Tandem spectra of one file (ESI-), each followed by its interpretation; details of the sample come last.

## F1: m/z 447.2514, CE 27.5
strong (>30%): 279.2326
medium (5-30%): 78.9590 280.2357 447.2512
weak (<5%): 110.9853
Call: Ion formula C22H40O7P-; adduct and structure open.

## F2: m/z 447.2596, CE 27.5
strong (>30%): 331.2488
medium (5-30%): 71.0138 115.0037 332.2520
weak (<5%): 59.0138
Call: By mass alone: 115.0037 C4H3O4-, 71.0138 C3H3O2-.

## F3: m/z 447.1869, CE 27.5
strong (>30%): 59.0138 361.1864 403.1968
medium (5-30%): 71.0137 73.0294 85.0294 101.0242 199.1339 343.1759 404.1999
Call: Likely formula C20H32O11 ([M-H]-, ion C20H31O11-).

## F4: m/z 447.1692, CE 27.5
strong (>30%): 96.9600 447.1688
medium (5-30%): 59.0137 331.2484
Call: Likely formula C20H32O9S ([M-H]-, ion C20H31O9S-).
Peaks: m/z 447.1688 C20H31O9S- (precursor) | m/z 96.9600 HO4S- | m/z 59.0137 C2H3O2-

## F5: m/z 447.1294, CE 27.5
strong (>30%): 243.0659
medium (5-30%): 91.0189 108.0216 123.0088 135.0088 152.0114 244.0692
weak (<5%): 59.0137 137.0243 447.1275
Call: Likely formula C22H24O10 ([M-H]-, ion C22H23O10-).

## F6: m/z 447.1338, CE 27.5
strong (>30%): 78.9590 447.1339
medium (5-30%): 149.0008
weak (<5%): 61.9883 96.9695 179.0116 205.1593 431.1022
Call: Best ion formula, uncertain: C19H29O8P2-.
Structure candidates for C19H30O8P2 [M-H]-, most likely first: CC(C)(C)c1ccc(OP2(=O)OCC3(COP(=O)(O)OC3)CO2)c(C(C)(C)C)c1 (0.47) | none of these (0.53)
Peaks: m/z 447.1339 C19H29O8P2- (precursor) | m/z 179.0116 C5H8O5P- | m/z 149.0008 C4H6O4P- | m/z 96.9695 H2O4P- | m/z 78.9590 O3P-

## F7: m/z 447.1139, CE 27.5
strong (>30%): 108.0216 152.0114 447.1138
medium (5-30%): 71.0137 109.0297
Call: [M-H]- of C18H24O13; a weak lead is O=C(O)c1cc(OC2OC(CO)C(O)C(O)C2OC2OCC(O)(CO)C2O)ccc1O or something close to it.
Structure candidates for C18H24O13 [M-H]-, most likely first: O=C(O)c1cc(OC2OC(CO)C(O)C(O)C2OC2OCC(O)(CO)C2O)ccc1O (0.64) | none of these (0.36)
Peaks: m/z 447.1138 C18H23O13- (precursor) | m/z 152.0114 C7H4O4-• | m/z 109.0297 C6H5O2- | m/z 108.0216 C6H4O2-• | m/z 71.0137 C3H3O2-

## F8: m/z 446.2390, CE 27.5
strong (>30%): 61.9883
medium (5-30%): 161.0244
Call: Formula candidates: C21H36NO9- (90% of fragment height).

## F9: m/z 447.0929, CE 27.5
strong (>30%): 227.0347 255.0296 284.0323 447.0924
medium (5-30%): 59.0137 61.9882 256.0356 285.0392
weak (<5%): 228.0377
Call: Ion formula C21H19O11-; adduct and structure open.

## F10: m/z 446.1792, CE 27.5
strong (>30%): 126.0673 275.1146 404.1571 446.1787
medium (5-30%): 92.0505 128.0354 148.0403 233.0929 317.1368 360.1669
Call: Likely formula C19H25N7O6 ([M-H]-, ion C19H24N7O6-). Class: Carboxylic acids and derivatives.
Structure candidates for C19H25N7O6 [M-H]-, most likely first: NC1=NC2NCC(CNc3ccc(C(=O)NC(CCC(=O)O)C(=O)O)cc3)NC2C(=O)N1 (0.37) | none of these (0.63)
Peaks: m/z 446.1787 C19H24N7O6- (precursor) | m/z 317.1368 C14H17N6O3- | m/z 275.1146 C11H13N7O2-• | m/z 233.0929 C12H13N2O3- | m/z 148.0403 C8H6NO2- | m/z 128.0354 C5H6NO3- | m/z 126.0673 C5H8N3O- | m/z 92.0505 C6H6N-

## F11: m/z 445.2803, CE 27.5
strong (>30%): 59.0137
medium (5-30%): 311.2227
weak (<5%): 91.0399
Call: Best ion formula, uncertain: C23H41O8-.
Peaks: m/z 311.2227 C18H31O4- | m/z 91.0399 C3H7O3- | m/z 59.0137 C2H3O2-

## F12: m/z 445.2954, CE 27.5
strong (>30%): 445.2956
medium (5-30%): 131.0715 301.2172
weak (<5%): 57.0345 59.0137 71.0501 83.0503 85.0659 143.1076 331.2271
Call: By mass alone: 131.0715 C6H11O3-, 85.0659 C5H9O-, 83.0503 C5H7O-, 71.0501 C4H7O-, 59.0137 C2H3O2-, 57.0345 C3H5O-.

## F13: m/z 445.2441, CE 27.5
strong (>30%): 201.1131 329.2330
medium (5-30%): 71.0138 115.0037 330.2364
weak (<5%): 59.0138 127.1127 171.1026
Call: By mass alone: 115.0037 C4H3O4-, 71.0138 C3H3O2-.

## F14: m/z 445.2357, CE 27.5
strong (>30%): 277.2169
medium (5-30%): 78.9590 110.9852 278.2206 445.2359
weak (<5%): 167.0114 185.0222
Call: Likely formula C22H39O7P ([M-H]-, ion C22H38O7P-).

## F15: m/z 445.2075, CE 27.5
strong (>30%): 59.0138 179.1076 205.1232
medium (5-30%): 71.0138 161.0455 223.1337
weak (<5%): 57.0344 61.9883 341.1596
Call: Likely formula C19H30O8 ([M+CH3COO]-, ion C21H33O10-).
Peaks: m/z 223.1337 C13H19O3- | m/z 205.1232 C13H17O2- | m/z 179.1076 C11H15O2- | m/z 161.0455 C6H9O5- | m/z 71.0138 C3H3O2- | m/z 59.0138 C2H3O2- | m/z 57.0344 C3H5O-

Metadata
Organism listed for the study: Solanum nigrum
MS platform: Q Exactive
Data set: Reference metabolome of Solanum nigrum, several tissues, redundant spectra removed
